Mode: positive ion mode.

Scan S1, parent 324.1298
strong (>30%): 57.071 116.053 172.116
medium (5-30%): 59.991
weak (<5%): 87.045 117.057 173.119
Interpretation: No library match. Ranked ion formulas (unconfirmed): C13H26NO4S2+ 0.11. Small ions: 57.071 C4H9+. Retention time: 1538 s.

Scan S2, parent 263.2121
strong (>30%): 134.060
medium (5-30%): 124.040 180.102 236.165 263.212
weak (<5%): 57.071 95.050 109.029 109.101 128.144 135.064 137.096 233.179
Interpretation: Best ion formula, uncertain: C16H27N2O+. Retention time: 1592 s.
Peak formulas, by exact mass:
- 263.212: C16H27N2O+ precursor
- 137.096: C9H13O+
- 134.060: C8H8NO+
- 57.071: C4H9+

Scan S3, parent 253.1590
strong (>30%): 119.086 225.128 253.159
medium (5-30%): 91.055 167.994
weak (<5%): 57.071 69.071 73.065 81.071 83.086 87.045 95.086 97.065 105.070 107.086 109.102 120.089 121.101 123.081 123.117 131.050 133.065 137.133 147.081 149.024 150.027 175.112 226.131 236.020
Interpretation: Ion C18H21O+, likely [M+H]+ of C18H20O; structure open. Retention time: 1593 s.
Chance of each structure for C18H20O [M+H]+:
- 4-(2-phenylpropan-2-yl)-2-prop-2-enylphenol, C=CCc1cc(C(C)(C)c2ccccc2)ccc1O, p=0.15
- CC(C)(c1ccccc1)c1ccc2c(c1)CCCO2 (in silico), p=0.04
- none of these, p=0.81
Peak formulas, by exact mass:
- 253.159: C18H21O+ precursor
- 225.128: C16H17O+ (C2H4 lost)
- 175.112: C12H15O+ (C6H6 lost)
- 147.081: C10H11O+
- 119.086: C9H11+
- 91.055: C7H7+
- 69.071: C5H9+

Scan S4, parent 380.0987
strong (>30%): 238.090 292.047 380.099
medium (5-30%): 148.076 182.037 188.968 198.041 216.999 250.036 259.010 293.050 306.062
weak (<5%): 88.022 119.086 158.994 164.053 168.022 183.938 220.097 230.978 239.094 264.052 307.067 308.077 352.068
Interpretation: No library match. Ranked ion formulas (unconfirmed): C17H18NO9+ 0.45. Retention time: 1597 s.

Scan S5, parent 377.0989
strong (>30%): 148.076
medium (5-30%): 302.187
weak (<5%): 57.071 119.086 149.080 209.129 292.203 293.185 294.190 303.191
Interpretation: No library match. Ranked ion formulas (unconfirmed): C17H17N2O8+ 0.11. Retention time: 1609 s.

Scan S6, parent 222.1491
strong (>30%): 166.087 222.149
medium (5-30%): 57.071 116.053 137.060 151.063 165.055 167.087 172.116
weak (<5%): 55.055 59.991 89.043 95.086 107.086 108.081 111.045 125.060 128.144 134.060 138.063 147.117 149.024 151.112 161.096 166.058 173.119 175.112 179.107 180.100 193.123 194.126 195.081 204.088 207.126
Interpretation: Best ion formula, uncertain: C13H20NO2+. Retention time: 1689 s.
Peak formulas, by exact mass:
- 222.149: C13H20NO2+ precursor
- 193.123: C12H17O2+ (CH3N lost)
- 179.107: C11H15O2+ (C2H5N lost)
- 166.087: C9H12NO2+ (C4H8 lost)
- 137.060: C8H9O2+ (C5H11N lost)
- 57.071: C4H9+

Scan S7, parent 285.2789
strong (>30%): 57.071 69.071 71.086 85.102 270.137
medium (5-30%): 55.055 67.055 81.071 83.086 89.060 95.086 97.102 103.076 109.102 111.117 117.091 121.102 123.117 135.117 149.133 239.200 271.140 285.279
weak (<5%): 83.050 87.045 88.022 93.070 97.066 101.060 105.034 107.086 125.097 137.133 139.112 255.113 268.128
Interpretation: [M+H]+ of C18H36O2; a weak lead is stearic acid, CCCCCCCCCCCCCCCCCC(=O)O or something close to it. Likely class: Fatty Acyls. Retention time: 1694 s.
Chance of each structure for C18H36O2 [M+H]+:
- stearic acid, CCCCCCCCCCCCCCCCCC(=O)O, p=0.50
- ethyl hexadecanoate, CCCCCCCCCCCCCCCC(=O)OCC, p=0.06
- none of these, p=0.44
Peak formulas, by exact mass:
- 285.279: C18H37O2+ precursor
- 149.133: C11H17+
- 135.117: C10H15+
- 125.097: C8H13O+
- 123.117: C9H15+
- 121.102: C9H13+
- 117.091: C6H13O2+
- 111.117: C8H15+
- 109.102: C8H13+
- 107.086: C8H11+
- 103.076: C5H11O2+
- 97.102: C7H13+
- 97.066: C6H9O+
- 95.086: C7H11+
- 85.102: C6H13+
- 83.086: C6H11+
- 83.050: C5H7O+
- 81.071: C6H9+
- 71.086: C5H11+
- 69.071: C5H9+
- 67.055: C5H7+
- 57.071: C4H9+
- 55.055: C4H7+

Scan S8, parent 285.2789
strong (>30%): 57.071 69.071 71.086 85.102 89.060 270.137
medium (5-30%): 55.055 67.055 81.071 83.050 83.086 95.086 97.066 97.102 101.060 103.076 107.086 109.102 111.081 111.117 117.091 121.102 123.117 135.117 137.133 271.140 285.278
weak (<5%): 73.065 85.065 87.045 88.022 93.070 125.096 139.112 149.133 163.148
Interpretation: [M+H]+ of C18H36O2; a weak lead is stearic acid, CCCCCCCCCCCCCCCCCC(=O)O or something close to it. Likely class: Fatty Acyls. Retention time: 1738 s.
Chance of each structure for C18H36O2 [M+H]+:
- stearic acid, CCCCCCCCCCCCCCCCCC(=O)O, p=0.50
- ethyl hexadecanoate, CCCCCCCCCCCCCCCC(=O)OCC, p=0.06
- none of these, p=0.44
Peak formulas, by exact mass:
- 285.278: C18H37O2+ precursor
- 149.133: C11H17+
- 137.133: C10H17+
- 135.117: C10H15+
- 125.096: C8H13O+
- 123.117: C9H15+
- 121.102: C9H13+
- 117.091: C6H13O2+
- 111.117: C8H15+
- 111.081: C7H11O+
- 109.102: C8H13+
- 107.086: C8H11+
- 103.076: C5H11O2+
- 101.060: C5H9O2+
- 97.102: C7H13+
- 97.066: C6H9O+
- 95.086: C7H11+
- 93.070: C7H9+
- 85.102: C6H13+
- 83.086: C6H11+
- 83.050: C5H7O+
- 81.071: C6H9+
- 73.065: C4H9O+
- 71.086: C5H11+
- 69.071: C5H9+
- 67.055: C5H7+
- 57.071: C4H9+
- 55.055: C4H7+

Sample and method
Source given for the study: environmental samples
Method: hydroxyl derivatization
Project: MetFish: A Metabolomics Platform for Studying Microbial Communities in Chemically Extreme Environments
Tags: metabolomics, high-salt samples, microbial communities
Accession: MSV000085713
